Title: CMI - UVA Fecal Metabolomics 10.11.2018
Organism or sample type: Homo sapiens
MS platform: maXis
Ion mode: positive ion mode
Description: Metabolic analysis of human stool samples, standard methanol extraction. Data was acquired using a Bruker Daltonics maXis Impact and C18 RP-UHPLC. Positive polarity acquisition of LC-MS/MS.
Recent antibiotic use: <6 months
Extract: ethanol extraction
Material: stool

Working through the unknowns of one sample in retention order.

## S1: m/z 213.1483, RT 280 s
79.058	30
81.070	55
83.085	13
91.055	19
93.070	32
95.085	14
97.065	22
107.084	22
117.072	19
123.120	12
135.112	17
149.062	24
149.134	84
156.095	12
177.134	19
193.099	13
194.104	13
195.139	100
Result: Composition C12H21O3+; not identified further.

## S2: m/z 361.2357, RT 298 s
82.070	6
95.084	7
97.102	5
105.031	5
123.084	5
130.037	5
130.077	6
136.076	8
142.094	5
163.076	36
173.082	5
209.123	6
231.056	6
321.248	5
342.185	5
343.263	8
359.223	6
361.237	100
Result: Low-mass fragments fit 173.082 C9H9N4+. Formula: undetermined. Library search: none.

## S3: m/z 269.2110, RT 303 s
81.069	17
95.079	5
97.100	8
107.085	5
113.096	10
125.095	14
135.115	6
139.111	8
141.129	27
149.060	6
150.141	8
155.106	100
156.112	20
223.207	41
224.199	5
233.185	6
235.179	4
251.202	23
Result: Composition C16H29O3+; not identified further. A better scan would help confirm this. Estimated probability 0.96.
Fragment ions: 155.106 = C9H15O2+ | 139.111 = C9H15O+ | 125.095 = C8H13O+ | 113.096 = C7H13O+ | 107.085 = C8H11+ | 81.069 = C6H9+
